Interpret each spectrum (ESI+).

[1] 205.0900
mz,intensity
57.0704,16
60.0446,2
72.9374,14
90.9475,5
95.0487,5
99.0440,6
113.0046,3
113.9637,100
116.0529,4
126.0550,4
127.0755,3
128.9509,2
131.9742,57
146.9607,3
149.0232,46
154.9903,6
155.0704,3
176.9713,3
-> Small ions: 99.0440 C5H7O2+, 57.0704 C4H9+. Retention time: 6.6 min.

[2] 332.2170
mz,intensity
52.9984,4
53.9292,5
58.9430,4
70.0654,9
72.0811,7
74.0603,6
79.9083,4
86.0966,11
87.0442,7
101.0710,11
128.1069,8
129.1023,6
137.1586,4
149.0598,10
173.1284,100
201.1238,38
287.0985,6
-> C15H30N3O5+; most likely C15H29N3O5 as [M+H]+. No structure assigned. Retention time: 1.9 min.
Peak formulas, by exact mass: m/z 201.1238 C9H17N2O3+ | m/z 173.1284 C8H17N2O2+ | m/z 149.0598 C9H9O2+ | m/z 129.1023 C6H13N2O+ | m/z 128.1069 C7H14NO+ | m/z 101.0710 C4H9N2O+ | m/z 87.0442 C4H7O2+ | m/z 86.0966 C5H12N+ | m/z 74.0603 C3H8NO+ | m/z 72.0811 C4H10N+ | m/z 70.0654 C4H8N+
Possible structures for C15H29N3O5 [M+H]+ (probability): Thr-Val-Leu, CC(C)CC(NC(=O)C(NC(=O)C(N)C(C)O)C(C)C)C(=O)O (21%) | Thr-Val-Ile, CCC(C)C(NC(=O)C(NC(=O)C(N)C(C)O)C(C)C)C(=O)O (9%) | something else (70%)

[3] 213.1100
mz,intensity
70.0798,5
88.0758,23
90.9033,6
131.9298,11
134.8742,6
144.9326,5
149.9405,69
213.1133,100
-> Likely inorganic or metal-containing ion. Retention time: 9.2 min.

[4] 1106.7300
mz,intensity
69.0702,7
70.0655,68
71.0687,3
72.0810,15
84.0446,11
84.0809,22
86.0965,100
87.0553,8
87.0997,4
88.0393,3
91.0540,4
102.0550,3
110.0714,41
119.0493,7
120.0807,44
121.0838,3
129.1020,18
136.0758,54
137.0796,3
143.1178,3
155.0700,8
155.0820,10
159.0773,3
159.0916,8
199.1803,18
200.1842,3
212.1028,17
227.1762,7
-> Small ions: 159.0916 C10H11N2+, 155.0820 C7H11N2O2+, 155.0700 C8H11O3+, 136.0758 C8H10NO+, 129.1020 C6H13N2O+, 120.0807 C8H10N+, 110.0714 C5H8N3+, 87.0553 C3H7N2O+, 86.0965 C5H12N+, 84.0809 C5H10N+, 84.0446 C4H6NO+, 72.0810 C4H10N+, 70.0655 C4H8N+, 69.0702 C5H9+. Commonly read as 136.0758 (tyrosine immonium), 120.0807 (phenylalanine immonium), 110.0714 (histidine immonium), though other structures fit. Retention time: 4.5 min.

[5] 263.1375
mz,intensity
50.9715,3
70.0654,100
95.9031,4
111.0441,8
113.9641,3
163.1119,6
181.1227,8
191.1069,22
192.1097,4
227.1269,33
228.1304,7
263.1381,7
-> Small ions: 163.1119 C11H15O+, 111.0441 C6H7O2+, 70.0654 C4H8N+. Commonly read as 70.0654 (proline immonium), though other structures fit. Retention time: 3.5 min.

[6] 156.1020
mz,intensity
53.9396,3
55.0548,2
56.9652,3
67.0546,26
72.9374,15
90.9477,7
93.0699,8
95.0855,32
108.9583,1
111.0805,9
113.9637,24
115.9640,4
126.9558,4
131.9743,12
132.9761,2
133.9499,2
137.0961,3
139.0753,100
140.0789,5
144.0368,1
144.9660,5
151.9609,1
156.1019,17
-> Ion formula probably C8H14NO2+. Another ion of the same compound would help confirm this. Retention time: 2.0 min.
Peak formulas, by exact mass: m/z 156.1019 precursor | m/z 139.0753 C8H11O2+ loss of NH3 | m/z 111.0805 C7H11O+ loss of CH3NO | m/z 95.0855 C7H11+ loss of CH3NO2 | m/z 93.0699 C7H9+ loss of CH5NO2 | m/z 67.0546 C5H7+ loss of C3H7NO2

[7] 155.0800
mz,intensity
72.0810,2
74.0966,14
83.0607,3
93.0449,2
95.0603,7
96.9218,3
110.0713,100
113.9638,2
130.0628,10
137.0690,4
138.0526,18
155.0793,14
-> Ion formula probably C5H12N2NaO2+. Retention time: 0.2 min.

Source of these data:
Source: Homo sapiens
Acquired on: Q Exactive
Study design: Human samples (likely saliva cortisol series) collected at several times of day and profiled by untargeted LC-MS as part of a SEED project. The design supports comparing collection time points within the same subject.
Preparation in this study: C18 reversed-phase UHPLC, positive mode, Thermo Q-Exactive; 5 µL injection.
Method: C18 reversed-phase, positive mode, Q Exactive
Time: 19:00
Study: SEED - - part 1 Jan 2018
